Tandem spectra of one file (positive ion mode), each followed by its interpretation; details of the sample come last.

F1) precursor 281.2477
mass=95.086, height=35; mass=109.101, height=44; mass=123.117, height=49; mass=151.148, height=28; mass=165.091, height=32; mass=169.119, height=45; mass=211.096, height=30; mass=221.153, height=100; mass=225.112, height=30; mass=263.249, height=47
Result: Best ion formula, uncertain: C18H33O2+. Retention time: 12.8 min.

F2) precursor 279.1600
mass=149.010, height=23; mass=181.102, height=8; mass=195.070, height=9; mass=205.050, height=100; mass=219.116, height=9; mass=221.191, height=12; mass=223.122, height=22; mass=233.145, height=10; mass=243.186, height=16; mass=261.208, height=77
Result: Best ion formula, uncertain: C16H23O4+. This scan alone may not settle the call. Some main peaks are unassigned, so the spectrum may be mixed. Retention time: 12.7 min.

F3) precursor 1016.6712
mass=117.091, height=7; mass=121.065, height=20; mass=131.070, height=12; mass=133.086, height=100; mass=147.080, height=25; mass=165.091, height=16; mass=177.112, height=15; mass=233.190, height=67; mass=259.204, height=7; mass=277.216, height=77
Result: C50H98NO19+; most likely C50H94O19 as [M+NH4]+. No structure assigned. Confidence 0.73. Retention time: 12.8 min.
Structure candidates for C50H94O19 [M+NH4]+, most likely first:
CC(C)(C)CC(C)(C)c1ccc(OCCOCCOCCOCCOCCOCCOCCOCCOCCOCCOCCOCCOCCOCCOCCOCCOCCOCCO)cc1 0.30
CCCCCCCCc1ccc(OCCOCCOCCOCCOCCOCCOCCOCCOCCOCCOCCOCCOCCOCCOCCOCCOCCOCCO)cc1 0.28
none of these 0.42
Peak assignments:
117.091: C6H13O2+
121.065: C8H9O+
131.070: C6H11O3+
133.086: C6H13O3+
147.080: C10H11O+
165.091: C10H13O2+
177.112: C8H17O4+
233.190: C16H25O+
259.204: C18H27O+
277.216: C18H29O2+

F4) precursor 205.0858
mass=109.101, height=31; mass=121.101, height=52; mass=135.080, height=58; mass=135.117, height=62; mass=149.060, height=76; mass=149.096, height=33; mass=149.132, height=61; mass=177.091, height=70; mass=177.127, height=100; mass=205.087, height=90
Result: Best ion formula, uncertain: C12H13O3+. Retention time: 13.6 min.

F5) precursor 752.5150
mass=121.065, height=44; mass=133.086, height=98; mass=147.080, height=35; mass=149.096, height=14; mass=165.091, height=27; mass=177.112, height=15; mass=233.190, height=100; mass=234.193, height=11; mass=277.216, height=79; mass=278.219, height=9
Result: Tentatively CCCCCCCCc1ccc(OCCOCCOCCOCCOCCOCCOCCOCCOCCOCCOCCOCCO)cc1 or a related isomer (C38H70O13, [M+NH4]+). Confidence 0.51. Retention time: 13.5 min.
Structure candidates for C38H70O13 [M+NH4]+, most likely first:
CCCCCCCCc1ccc(OCCOCCOCCOCCOCCOCCOCCOCCOCCOCCOCCOCCO)cc1 0.23
CC(C)(C)CC(C)(C)c1ccc(OCCOCCOCCOCCOCCOCCOCCOCCOCCOCCOCCOCCO)cc1 0.23
none of these 0.54
Peak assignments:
121.065: C8H9O+
133.086: C6H13O3+
147.080: C10H11O+
149.096: C10H13O+
165.091: C10H13O2+
177.112: C8H17O4+
233.190: C16H25O+
277.216: C18H29O2+

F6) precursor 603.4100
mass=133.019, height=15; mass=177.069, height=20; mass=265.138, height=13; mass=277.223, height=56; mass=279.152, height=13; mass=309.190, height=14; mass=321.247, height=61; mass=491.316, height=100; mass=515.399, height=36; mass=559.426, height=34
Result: Best ion formula, uncertain: C32H59O10+. This scan alone may not settle the call. Some main peaks are unassigned, so the spectrum may be mixed. Retention time: 14.2 min.

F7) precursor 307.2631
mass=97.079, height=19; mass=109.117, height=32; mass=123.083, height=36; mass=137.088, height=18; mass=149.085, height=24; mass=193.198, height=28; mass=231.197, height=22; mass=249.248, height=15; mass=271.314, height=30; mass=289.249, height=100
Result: Best ion formula, uncertain: C20H35O2+. Some main peaks are unassigned, so the spectrum may be mixed. Retention time: 13.1 min.

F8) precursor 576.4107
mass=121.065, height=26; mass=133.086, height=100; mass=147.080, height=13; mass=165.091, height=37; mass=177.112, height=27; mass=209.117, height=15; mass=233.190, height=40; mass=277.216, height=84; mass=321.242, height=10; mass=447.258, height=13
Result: Tentatively Anapoe-X-114, CC(C)(C)CC(C)(C)c1ccc(OCCOCCOCCOCCOCCOCCOCCOCCO)cc1 (C30H54O9, [M+NH4]+). Likely class: Benzene and substituted derivatives. Confidence 0.61. Retention time: 14.3 min.
Structure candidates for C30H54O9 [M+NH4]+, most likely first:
Anapoe-X-114, CC(C)(C)CC(C)(C)c1ccc(OCCOCCOCCOCCOCCOCCOCCOCCO)cc1 0.61
none of these 0.39
Peak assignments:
121.065: C8H9O+
133.086: C6H13O3+
147.080: C10H11O+
165.091: C10H13O2+
177.112: C8H17O4+
209.117: C12H17O3+
233.190: C16H25O+
277.216: C18H29O2+
447.258: C22H39O9+

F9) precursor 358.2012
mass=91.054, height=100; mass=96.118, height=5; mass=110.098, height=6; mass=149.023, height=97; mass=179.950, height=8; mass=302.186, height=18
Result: Best ion formula, uncertain: C21H28NO4+. Confidence 0.89. Retention time: 13.6 min.
Peak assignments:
91.054: C7H7+
149.023: C8H5O3+
302.186: C19H26O3+•

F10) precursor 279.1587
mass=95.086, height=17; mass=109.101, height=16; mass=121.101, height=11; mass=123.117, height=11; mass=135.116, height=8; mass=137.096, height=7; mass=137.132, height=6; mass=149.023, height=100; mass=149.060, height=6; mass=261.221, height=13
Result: C16H23O4+; most likely C16H22O4 as [M+H]+. No structure assigned. Likely class: Benzene and substituted derivatives. Confidence 0.96. Retention time: 13.8 min.
Structure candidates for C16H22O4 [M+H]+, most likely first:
Dibutyl phthalate, CCCCOC(=O)c1ccccc1C(=O)OCCCC 0.20
Diisobutyl phthalate, CC(C)COC(=O)c1ccccc1C(=O)OCC(C)C 0.11
MEHP, CCCCC(CC)COC(=O)c1ccccc1C(=O)O 0.06
Octyl hydrogen phthalate, CCCCCCCCOC(=O)c1ccccc1C(=O)O 0.04
none of these 0.59
Peak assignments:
95.086: C7H11+
109.101: C8H13+
121.101: C9H13+
123.117: C9H15+
135.116: C10H15+
137.096: C9H13O+
137.132: C10H17+
149.023: C8H5O3+
149.060: C9H9O2+

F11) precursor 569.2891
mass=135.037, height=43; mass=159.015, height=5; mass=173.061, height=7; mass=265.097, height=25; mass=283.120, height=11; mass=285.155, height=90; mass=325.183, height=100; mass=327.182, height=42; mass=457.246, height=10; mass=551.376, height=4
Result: Best ion formula, uncertain: C36H41O6+. This scan alone may not settle the call. Some main peaks are unassigned, so the spectrum may be mixed. Retention time: 13.4 min.

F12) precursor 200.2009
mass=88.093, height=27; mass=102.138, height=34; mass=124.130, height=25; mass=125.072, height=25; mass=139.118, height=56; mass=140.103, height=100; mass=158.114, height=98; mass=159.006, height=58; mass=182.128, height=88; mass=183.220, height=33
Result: Best ion formula, uncertain: C12H26NO+. Some main peaks are unassigned, so the spectrum may be mixed. Retention time: 14.1 min.

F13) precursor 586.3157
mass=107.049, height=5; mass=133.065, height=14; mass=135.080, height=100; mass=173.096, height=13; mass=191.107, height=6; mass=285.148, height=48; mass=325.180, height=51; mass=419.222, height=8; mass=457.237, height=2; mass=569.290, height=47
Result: Tentatively CC(C)(c1ccc(O)cc1)c1ccc(OCC(O)COc2ccc(C(C)(C)c3ccc(OCC4CO4)cc3)cc2)cc1 or a related isomer (C36H40O6, [M+NH4]+). Likely class: Benzene and substituted derivatives. Confidence 0.50. Retention time: 13.3 min.
Structure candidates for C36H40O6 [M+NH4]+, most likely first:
CC(C)(c1ccc(O)cc1)c1ccc(OCC(O)COc2ccc(C(C)(C)c3ccc(OCC4CO4)cc3)cc2)cc1 0.39
CC1(C)c2ccc(cc2)OCC(O)COc2ccc(cc2)C(C)(C)c2ccc(cc2)OCC(O)COc2ccc1cc2 0.32
none of these 0.29
Peak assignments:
107.049: C7H7O+
133.065: C9H9O+
135.080: C9H11O+
173.096: C12H13O+
191.107: C12H15O2+
285.148: C18H21O3+
325.180: C21H25O3+
419.222: C27H31O4+
569.290: C36H41O6+ (loss of NH3)

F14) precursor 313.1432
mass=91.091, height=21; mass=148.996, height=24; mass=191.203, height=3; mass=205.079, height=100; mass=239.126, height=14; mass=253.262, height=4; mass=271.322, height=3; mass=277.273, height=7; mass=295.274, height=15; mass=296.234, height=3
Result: The ion is C19H21O4+. This scan alone may not settle the call. Some main peaks are unassigned, so the spectrum may be mixed. Retention time: 13.6 min.

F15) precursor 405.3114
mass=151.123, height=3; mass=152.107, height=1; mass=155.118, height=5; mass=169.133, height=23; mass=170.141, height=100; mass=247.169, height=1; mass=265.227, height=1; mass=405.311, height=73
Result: Best ion formula, uncertain: C24H41N2O3+. This scan alone may not settle the call. Confidence 0.67. Retention time: 13.5 min.
Peak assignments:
155.118: C8H15N2O+
169.133: C9H17N2O+
405.311: C24H41N2O3+ (precursor)

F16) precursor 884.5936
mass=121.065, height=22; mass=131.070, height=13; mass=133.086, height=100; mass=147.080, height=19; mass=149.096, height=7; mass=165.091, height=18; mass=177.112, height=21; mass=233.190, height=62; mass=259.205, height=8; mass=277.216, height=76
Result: C44H86NO16+; most likely C44H82O16 as [M+NH4]+. No structure assigned. Confidence 0.72. Retention time: 13.0 min.
Structure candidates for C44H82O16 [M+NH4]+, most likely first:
CC(C)(C)CC(C)(C)c1ccc(OCCOCCOCCOCCOCCOCCOCCOCCOCCOCCOCCOCCOCCOCCOCCO)cc1 0.42
CCCCCCCCc1ccc(OCCOCCOCCOCCOCCOCCOCCOCCOCCOCCOCCOCCOCCOCCOCCO)cc1 0.12
none of these 0.46
Peak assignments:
121.065: C8H9O+
131.070: C6H11O3+
133.086: C6H13O3+
147.080: C10H11O+
149.096: C10H13O+
165.091: C10H13O2+
177.112: C8H17O4+
233.190: C16H25O+
259.205: C18H27O+
277.216: C18H29O2+

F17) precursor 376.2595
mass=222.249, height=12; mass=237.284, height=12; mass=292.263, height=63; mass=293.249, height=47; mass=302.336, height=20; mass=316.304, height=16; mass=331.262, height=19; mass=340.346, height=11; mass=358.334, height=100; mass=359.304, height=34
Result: Best ion formula, uncertain: C21H34N3O3+. This scan alone may not settle the call. Retention time: 13.3 min.

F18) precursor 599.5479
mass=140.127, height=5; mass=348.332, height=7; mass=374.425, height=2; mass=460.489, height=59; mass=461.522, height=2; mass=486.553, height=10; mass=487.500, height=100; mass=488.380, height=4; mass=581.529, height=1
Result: Reads as inorganic or metal-containing ion. This scan alone may not settle the call. Confidence 0.78. Retention time: 13.5 min.

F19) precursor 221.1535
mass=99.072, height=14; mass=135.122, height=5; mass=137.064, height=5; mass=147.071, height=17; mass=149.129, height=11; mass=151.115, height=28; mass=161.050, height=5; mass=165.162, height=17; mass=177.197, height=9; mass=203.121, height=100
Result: The ion is C14H21O2+. This scan alone may not settle the call. Some main peaks are unassigned, so the spectrum may be mixed. Retention time: 14.0 min.

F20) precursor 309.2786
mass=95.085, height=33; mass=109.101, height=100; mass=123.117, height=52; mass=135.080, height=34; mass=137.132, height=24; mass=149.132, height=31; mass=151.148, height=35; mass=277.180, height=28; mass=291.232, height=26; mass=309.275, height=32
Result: C20H37O2+; most likely C20H36O2 as [M+H]+. No structure assigned. Confidence 0.84. Retention time: 13.3 min.
Peak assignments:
95.085: C7H11+
109.101: C8H13+
123.117: C9H15+
135.080: C9H11O+
137.132: C10H17+
149.132: C11H17+
151.148: C11H19+
309.275: C20H37O2+ (precursor)

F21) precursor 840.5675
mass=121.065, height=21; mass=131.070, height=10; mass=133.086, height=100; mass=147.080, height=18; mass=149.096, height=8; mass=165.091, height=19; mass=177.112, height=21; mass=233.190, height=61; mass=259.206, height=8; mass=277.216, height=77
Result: C42H82NO15+; most likely C42H78O15 as [M+NH4]+. No structure assigned. Confidence 0.90. Retention time: 13.2 min.
Structure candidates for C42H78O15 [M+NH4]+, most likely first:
Triton X-100.14, CC(C)(C)CC(C)(C)c1ccc(OCCOCCOCCOCCOCCOCCOCCOCCOCCOCCOCCOCCOCCOCCO)cc1 0.45
CCCCCCCCc1ccc(OCCOCCOCCOCCOCCOCCOCCOCCOCCOCCOCCOCCOCCOCCO)cc1 0.15
none of these 0.40
Peak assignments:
121.065: C8H9O+
131.070: C6H11O3+
133.086: C6H13O3+
147.080: C10H11O+
149.096: C10H13O+
165.091: C10H13O2+
177.112: C8H17O4+
233.190: C16H25O+
259.206: C18H27O+
277.216: C18H29O2+

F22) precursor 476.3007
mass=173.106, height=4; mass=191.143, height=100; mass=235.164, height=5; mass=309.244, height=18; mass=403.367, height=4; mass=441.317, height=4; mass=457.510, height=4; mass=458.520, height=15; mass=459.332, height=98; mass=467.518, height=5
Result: Best ion formula, uncertain: C27H42NO6+. This scan alone may not settle the call. Confidence 0.78. Retention time: 13.0 min.
Peak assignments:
191.143: C13H19O+
309.244: C22H31N+•

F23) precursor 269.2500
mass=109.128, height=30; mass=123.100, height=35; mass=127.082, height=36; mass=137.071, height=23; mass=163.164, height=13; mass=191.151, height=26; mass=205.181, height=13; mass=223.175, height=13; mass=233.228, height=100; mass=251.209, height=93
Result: Mass differences fit 2 H2O to 233.228. Retention time: 13.7 min.

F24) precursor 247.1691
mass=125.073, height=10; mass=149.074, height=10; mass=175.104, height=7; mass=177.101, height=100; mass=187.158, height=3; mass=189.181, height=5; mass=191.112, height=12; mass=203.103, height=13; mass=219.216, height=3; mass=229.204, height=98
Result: The ion is C16H23O2+. This scan alone may not settle the call. Some main peaks are unassigned, so the spectrum may be mixed. Retention time: 12.9 min.

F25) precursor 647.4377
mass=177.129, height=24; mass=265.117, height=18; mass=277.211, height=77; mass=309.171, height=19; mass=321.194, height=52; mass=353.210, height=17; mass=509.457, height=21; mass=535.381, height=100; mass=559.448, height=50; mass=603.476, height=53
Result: The ion is C34H63O11+. This scan alone may not settle the call. Some main peaks are unassigned, so the spectrum may be mixed. Retention time: 14.0 min.

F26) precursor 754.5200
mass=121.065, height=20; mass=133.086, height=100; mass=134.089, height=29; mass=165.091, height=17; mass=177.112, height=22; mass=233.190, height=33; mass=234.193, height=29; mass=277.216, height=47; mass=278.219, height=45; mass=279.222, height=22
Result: C38H74NO13+; most likely C38H70O13 as [M+NH4]+. No structure assigned. The selected precursor is its M+2 isotope peak. Confidence 0.76. Retention time: 13.6 min.

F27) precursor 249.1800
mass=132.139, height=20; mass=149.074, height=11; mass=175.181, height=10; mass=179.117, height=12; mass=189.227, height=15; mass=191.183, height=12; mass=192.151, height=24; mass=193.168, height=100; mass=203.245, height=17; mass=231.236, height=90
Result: Mass differences fit C2H2O3 to 175.181. By mass alone: 132.139 C7H18NO+. Retention time: 13.1 min.

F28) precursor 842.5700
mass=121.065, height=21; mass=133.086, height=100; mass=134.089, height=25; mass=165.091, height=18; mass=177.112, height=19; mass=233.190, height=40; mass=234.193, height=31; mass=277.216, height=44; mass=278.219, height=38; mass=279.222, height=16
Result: Best ion formula, uncertain: C42H82NO15+. The selected precursor is its M+2 isotope peak. Confidence 0.64. Retention time: 13.3 min.

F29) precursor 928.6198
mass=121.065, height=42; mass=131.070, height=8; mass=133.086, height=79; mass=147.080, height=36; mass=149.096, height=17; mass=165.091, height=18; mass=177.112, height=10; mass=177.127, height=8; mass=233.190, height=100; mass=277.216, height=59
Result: C46H90NO17+; most likely C46H86O17 as [M+NH4]+. No structure assigned. Confidence 0.75. Retention time: 12.9 min.
Structure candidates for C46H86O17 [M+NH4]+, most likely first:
CC(C)(C)CC(C)(C)c1ccc(OCCOCCOCCOCCOCCOCCOCCOCCOCCOCCOCCOCCOCCOCCOCCOCCO)cc1 0.27
CCCCCCCCc1ccc(OCCOCCOCCOCCOCCOCCOCCOCCOCCOCCOCCOCCOCCOCCOCCOCCO)cc1 0.13
none of these 0.60
Peak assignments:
121.065: C8H9O+
131.070: C6H11O3+
133.086: C6H13O3+
147.080: C10H11O+
149.096: C10H13O+
165.091: C10H13O2+
177.112: C8H17O4+
177.127: C12H17O+
233.190: C16H25O+
277.216: C18H29O2+

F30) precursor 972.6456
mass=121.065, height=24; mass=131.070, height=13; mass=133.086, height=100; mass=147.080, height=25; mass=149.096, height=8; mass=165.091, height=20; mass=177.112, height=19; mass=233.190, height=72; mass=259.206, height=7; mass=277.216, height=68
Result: C48H94NO18+; most likely C48H90O18 as [M+NH4]+. No structure assigned. Confidence 0.71. Retention time: 12.8 min.
Structure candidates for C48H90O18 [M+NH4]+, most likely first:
CC(C)(C)CC(C)(C)c1ccc(OCCOCCOCCOCCOCCOCCOCCOCCOCCOCCOCCOCCOCCOCCOCCOCCOCCO)cc1 0.20
CCCCCCCCc1ccc(OCCOCCOCCOCCOCCOCCOCCOCCOCCOCCOCCOCCOCCOCCOCCOCCOCCO)cc1 0.18
none of these 0.62
Peak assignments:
121.065: C8H9O+
131.070: C6H11O3+
133.086: C6H13O3+
147.080: C10H11O+
149.096: C10H13O+
165.091: C10H13O2+
177.112: C8H17O4+
233.190: C16H25O+
259.206: C18H27O+
277.216: C18H29O2+

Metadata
Organism: Homo sapiens
Acquired on: LTQ Orbitrap Velos
Material: primary human airway epithelial cells
Treatment: icMERS-CoV infection
Time: 0 h
Method: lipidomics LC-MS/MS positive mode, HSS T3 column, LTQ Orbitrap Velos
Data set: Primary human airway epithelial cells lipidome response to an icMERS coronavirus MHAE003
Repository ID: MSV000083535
